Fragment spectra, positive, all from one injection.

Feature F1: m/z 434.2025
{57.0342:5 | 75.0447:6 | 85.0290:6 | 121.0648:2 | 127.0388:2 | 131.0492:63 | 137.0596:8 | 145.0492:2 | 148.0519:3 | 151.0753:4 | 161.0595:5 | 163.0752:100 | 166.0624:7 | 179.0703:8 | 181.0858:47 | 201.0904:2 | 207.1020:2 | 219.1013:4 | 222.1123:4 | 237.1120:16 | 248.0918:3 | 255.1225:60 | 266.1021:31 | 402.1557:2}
Tentatively COc1cc(C=CCO)ccc1OC(CO)COC1OC(CO)C(O)C(O)C1O or a related isomer (C19H28O10, [M+NH4]+). Eluted at 3.6 min.
Structure candidates for C19H28O10 [M+NH4]+, most likely first: COc1cc(C=CCO)ccc1OC(CO)COC1OC(CO)C(O)C(O)C1O: 0.28; COc1cc(C=CCOC(CO)COC2OC(CO)C(O)C(O)C2O)ccc1O: 0.13; other: 0.59
Fragment ions: 57.0342 C3H5O+; 75.0447 C3H7O2+; 85.0290 C4H5O2+; 131.0492 C9H7O+; 151.0753 C9H11O2+; 161.0595 C10H9O2+; 163.0752 C10H11O2+; 179.0703 C10H11O3+; 181.0858 C10H13O3+; 237.1120 C13H17O4+; 255.1225 C13H19O5+

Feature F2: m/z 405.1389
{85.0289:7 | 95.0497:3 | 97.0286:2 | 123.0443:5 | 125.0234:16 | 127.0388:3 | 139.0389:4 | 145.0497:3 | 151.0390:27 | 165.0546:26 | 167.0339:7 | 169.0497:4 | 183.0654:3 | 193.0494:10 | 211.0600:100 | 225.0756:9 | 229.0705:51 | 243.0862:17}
Likely Kingiside, COC(=O)C1=COC(OC2OC(CO)C(O)C(O)C2O)C2C(C)OC(=O)CC12 or a close isomer (C17H24O11, [M+H]+). Class: Organooxygen compounds. Eluted at 3.7 min.
Structure candidates for C17H24O11 [M+H]+, most likely first: Kingiside, COC(=O)C1=COC(OC2OC(CO)C(O)C(O)C2O)C2C(C)OC(=O)CC12: 0.70; COC(=O)C1=COC(OC2OC(CO)C(O)C(O)C2O)C(C2CO2)C1CC=O: 0.06; other: 0.24
Fragment ions: 85.0289 C4H5O2+; 123.0443 C7H7O2+; 125.0234 C6H5O3+; 139.0389 C7H7O3+; 151.0390 C8H7O3+; 165.0546 C9H9O3+; 167.0339 C8H7O4+; 193.0494 C10H9O4+; 211.0600 C10H11O5+; 225.0756 C11H13O5+; 229.0705 C10H13O6+; 243.0862 C11H15O6+

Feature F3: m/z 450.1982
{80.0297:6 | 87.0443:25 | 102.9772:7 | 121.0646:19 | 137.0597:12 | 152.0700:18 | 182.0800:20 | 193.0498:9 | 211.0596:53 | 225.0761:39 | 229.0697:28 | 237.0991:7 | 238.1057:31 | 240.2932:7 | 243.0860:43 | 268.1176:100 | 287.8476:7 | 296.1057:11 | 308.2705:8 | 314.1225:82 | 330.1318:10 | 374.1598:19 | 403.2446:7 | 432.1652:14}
Best ion formula, uncertain: C19H32NO11+. This scan alone may not settle the call. Eluted at 3.7 min.
Fragment ions: 87.0443 C4H7O2+; 121.0646 C8H9O+; 152.0700 C8H10NO2+; 193.0498 C10H9O4+; 211.0596 C10H11O5+; 225.0761 C11H13O5+; 229.0697 C10H13O6+; 243.0860 C11H15O6+; 268.1176 C13H18NO5+; 314.1225 C14H20NO7+; 330.1318 C15H22O8+•

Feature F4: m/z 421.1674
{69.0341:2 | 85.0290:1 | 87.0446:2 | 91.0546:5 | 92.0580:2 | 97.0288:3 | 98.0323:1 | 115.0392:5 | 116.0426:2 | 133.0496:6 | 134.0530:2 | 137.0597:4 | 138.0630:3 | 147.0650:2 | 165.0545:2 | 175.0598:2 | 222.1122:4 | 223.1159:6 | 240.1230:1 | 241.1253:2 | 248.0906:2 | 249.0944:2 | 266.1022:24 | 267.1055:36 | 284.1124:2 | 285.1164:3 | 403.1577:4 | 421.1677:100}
Best ion formula, uncertain: C16H30NaO11+. May be an in-source fragment. Eluted at 3.8 min.

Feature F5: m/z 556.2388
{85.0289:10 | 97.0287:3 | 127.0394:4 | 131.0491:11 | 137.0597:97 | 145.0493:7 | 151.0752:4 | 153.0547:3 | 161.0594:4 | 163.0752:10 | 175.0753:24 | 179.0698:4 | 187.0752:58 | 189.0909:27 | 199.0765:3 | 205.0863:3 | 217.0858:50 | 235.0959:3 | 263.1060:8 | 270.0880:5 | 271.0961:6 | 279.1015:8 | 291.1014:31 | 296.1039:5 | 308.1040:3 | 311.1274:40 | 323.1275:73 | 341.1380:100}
The ion is C26H38NO12+. Class: Lignan glycosides. Eluted at 3.9 min.
Fragment ions: 85.0289 C4H5O2+; 131.0491 C9H7O+; 145.0493 C6H9O4+; 151.0752 C9H11O2+; 163.0752 C10H11O2+; 175.0753 C11H11O2+; 179.0698 C10H11O3+; 187.0752 C12H11O2+; 189.0909 C12H13O2+; 217.0858 C13H13O3+; 263.1060 C18H15O2+; 271.0961 C16H15O4+; 279.1015 C18H15O3+; 291.1014 C19H15O3+

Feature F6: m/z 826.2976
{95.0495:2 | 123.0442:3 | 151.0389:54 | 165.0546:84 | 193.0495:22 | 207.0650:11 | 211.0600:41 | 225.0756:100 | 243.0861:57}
Best ion formula, uncertain: C34H52NO22+. Eluted at 4.1 min.
Fragment ions: 151.0389 C8H7O3+; 165.0546 C9H9O3+; 193.0495 C10H9O4+; 207.0650 C11H11O4+; 211.0600 C10H11O5+; 225.0756 C11H13O5+; 243.0861 C11H15O6+

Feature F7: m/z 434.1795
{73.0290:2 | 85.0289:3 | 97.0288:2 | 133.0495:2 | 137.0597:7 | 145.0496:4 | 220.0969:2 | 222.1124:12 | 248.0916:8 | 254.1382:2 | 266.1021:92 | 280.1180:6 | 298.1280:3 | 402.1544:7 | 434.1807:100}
Best ion formula, uncertain: C22H28NO8+. This scan alone may not settle the call. Eluted at 4.1 min.
Fragment ions: 222.1124 C12H16NO3+; 248.0916 C13H14NO4+; 266.1021 C13H16NO5+; 280.1180 C14H18NO5+; 402.1544 C21H24NO7+ (loss of CH4O); 434.1807 C22H28NO8+ precursor

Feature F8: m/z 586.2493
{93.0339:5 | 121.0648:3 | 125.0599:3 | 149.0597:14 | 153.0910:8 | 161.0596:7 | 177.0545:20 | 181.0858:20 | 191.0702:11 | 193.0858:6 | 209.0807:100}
Tentatively Citrusin B, COc1cc(C(O)C(CO)Oc2c(OC)cc(C=CCO)cc2OC)ccc1OC1OC(CO)C(O)C(O)C1O or a related isomer (C27H36O13, [M+NH4]+). Eluted at 4.1 min.
Structure candidates for C27H36O13 [M+NH4]+, most likely first: Citrusin B, COc1cc(C(O)C(CO)Oc2c(OC)cc(C=CCO)cc2OC)ccc1OC1OC(CO)C(O)C(O)C1O: 0.30; Guaiacylglycerol beta-sinapyl ether 7-O-glucoside, COc1cc(C(OC2OC(CO)C(O)C(O)C2O)C(CO)Oc2c(OC)cc(C=CCO)cc2OC)ccc1O: 0.11; COc1cc(C(O)C(CO)Oc2c(OC)cc(C=CCOC3OC(CO)C(O)C(O)C3O)cc2OC)ccc1O: 0.03; other: 0.56
Fragment ions: 93.0339 C6H5O+; 149.0597 C9H9O2+; 153.0910 C9H13O2+; 161.0596 C10H9O2+; 177.0545 C10H9O3+; 181.0858 C10H13O3+; 191.0702 C11H11O3+; 193.0858 C11H13O3+; 209.0807 C11H13O4+

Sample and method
Organism or sample type: Olea europaea
MS platform: Orbitrap Fusion
Study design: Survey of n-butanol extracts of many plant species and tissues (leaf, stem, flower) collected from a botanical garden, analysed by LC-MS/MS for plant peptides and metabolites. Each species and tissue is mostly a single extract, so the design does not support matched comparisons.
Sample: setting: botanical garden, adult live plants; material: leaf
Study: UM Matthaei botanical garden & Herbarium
Keywords: Plant peptides
Accession: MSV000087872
